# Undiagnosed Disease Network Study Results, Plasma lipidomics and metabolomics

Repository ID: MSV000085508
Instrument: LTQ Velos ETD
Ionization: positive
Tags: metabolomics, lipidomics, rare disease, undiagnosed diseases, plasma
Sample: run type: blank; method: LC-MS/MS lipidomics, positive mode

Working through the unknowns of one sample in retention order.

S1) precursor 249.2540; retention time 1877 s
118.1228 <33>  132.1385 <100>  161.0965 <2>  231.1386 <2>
Fragments with one fitting formula: 132.1385 C7H18NO+, 118.1228 C6H16NO+.

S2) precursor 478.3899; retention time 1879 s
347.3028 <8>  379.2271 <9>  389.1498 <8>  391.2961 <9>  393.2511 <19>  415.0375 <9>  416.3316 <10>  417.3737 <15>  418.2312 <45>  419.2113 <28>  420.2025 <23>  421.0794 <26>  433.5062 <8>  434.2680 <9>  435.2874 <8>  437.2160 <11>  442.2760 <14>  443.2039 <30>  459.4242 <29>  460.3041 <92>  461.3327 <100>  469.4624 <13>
Best ion formula, uncertain: C29H52NO4+. A better scan would help confirm this. Some main peaks are unassigned, so the spectrum may be mixed.

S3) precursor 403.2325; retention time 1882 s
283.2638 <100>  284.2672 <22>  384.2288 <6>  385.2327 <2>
Best ion formula, uncertain: C20H35O8+. A better scan would help confirm this.

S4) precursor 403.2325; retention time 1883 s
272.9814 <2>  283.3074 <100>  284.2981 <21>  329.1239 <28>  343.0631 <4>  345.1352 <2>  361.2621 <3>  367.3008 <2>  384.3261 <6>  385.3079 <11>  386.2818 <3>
Best ion formula, uncertain: C20H35O8+. A better scan would help confirm this. Some main peaks are unassigned, so the spectrum may be mixed.

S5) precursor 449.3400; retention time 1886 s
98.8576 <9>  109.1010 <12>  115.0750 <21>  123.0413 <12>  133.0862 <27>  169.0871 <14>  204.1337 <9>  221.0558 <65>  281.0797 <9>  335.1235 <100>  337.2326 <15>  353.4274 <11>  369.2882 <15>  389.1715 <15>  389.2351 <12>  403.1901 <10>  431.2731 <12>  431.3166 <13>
Fragments with one fitting formula: 133.0862 C6H13O3+, 109.1010 C8H13+. Often a marker: 133.0862 (polyethylene glycol unit); isomers are possible.

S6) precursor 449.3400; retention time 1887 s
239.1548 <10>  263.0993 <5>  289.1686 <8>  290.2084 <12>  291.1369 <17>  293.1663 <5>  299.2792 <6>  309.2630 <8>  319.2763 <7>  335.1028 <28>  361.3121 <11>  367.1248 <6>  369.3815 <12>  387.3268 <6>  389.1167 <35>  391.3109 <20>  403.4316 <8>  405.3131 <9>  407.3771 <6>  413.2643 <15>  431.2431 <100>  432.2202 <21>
Best ion formula, uncertain: C26H45N2O4+. A better scan would help confirm this. Some main peaks are unassigned, so the spectrum may be mixed.

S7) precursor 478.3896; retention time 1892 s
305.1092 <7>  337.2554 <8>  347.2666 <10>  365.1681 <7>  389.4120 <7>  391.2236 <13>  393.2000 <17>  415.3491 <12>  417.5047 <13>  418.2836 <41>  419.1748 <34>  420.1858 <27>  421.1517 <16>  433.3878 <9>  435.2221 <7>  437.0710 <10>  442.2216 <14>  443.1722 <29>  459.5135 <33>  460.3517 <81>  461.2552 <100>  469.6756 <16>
Best ion formula, uncertain: C29H52NO4+. A better scan would help confirm this. Some main peaks are unassigned, so the spectrum may be mixed.

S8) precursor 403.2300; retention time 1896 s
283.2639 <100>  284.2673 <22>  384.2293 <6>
Tentative formulas, best first: C24H35O3S+ (score 0.33, explains 51%).

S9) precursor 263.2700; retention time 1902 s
104.9924 <7>  132.1385 <100>[C7H18NO+]  146.1543 <2>
Best ion formula, uncertain: C14H35N2O2+.

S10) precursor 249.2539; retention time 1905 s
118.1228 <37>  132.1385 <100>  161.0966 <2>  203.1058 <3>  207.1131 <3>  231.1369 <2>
Fragments with one fitting formula: 132.1385 C7H18NO+, 118.1228 C6H16NO+.

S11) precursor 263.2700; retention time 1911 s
104.9923 <7>  132.1385 <100>[C7H18NO+]  146.1544 <2>
Best ion formula, uncertain: C14H35N2O2+.

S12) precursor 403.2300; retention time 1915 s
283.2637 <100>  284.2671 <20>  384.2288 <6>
Tentative formulas, best first: C24H35O3S+ (score 0.24, explains 51%).

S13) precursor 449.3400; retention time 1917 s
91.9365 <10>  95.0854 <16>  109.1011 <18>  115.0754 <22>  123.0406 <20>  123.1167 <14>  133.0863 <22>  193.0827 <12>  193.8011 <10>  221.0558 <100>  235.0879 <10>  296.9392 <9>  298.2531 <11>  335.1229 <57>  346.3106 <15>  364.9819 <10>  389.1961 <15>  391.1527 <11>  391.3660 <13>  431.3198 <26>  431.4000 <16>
Best ion formula, uncertain: C26H45N2O4+. A better scan would help confirm this.

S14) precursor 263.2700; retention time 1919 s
104.9923 <6>  132.1385 <100>[C7H18NO+]
Best ion formula, uncertain: C14H35N2O2+.

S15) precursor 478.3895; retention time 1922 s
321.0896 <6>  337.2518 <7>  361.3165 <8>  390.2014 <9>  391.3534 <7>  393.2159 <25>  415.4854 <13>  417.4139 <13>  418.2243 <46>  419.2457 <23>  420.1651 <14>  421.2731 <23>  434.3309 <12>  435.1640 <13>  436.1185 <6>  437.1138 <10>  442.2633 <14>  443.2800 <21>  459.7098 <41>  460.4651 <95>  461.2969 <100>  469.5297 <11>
Best ion formula, uncertain: C29H52NO4+. A better scan would help confirm this. Some main peaks are unassigned, so the spectrum may be mixed.

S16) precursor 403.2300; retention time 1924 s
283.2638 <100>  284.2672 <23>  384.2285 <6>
Tentative formulas, best first: C24H35O3S+ (score 0.26, explains 51%).

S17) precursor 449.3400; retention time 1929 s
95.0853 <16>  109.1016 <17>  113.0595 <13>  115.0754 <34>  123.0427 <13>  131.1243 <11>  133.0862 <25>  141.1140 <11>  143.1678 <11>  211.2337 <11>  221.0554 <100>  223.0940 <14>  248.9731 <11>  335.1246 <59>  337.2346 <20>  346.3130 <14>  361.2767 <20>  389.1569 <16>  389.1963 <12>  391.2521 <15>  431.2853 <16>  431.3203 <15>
Best ion formula, uncertain: C26H45N2O4+. A better scan would help confirm this.

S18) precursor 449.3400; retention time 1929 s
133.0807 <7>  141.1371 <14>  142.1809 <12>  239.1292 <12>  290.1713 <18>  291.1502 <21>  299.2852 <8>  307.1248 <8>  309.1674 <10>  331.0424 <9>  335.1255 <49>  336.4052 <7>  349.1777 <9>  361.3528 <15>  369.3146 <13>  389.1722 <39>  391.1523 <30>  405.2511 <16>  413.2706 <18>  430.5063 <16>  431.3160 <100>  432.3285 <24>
Best ion formula, uncertain: C26H45N2O4+. A better scan would help confirm this. Some main peaks are unassigned, so the spectrum may be mixed.

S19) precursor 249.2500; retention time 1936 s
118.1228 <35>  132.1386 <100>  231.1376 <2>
Unassigned.

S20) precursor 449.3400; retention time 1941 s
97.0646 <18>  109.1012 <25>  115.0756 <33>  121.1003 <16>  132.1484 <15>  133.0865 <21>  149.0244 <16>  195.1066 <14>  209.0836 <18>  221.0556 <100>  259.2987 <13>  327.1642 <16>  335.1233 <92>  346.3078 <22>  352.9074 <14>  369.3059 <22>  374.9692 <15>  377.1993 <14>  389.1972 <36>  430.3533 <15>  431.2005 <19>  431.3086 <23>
Fragments with one fitting formula: 133.0865 C6H13O3+, 115.0756 C6H11O2+, 109.1012 C8H13+, 97.0646 C6H9O+. Often a marker: 133.0865 (polyethylene glycol unit); isomers are possible.

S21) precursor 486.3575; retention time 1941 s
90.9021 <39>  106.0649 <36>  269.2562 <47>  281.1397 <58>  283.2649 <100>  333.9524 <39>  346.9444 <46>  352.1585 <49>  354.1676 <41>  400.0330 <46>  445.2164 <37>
Best ion formula, uncertain: C30H48NO4+. A better scan would help confirm this.

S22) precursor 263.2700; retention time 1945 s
104.9923 <7>  132.1385 <100>[C7H18NO+]  146.1541 <2>
Best ion formula, uncertain: C14H35N2O2+.
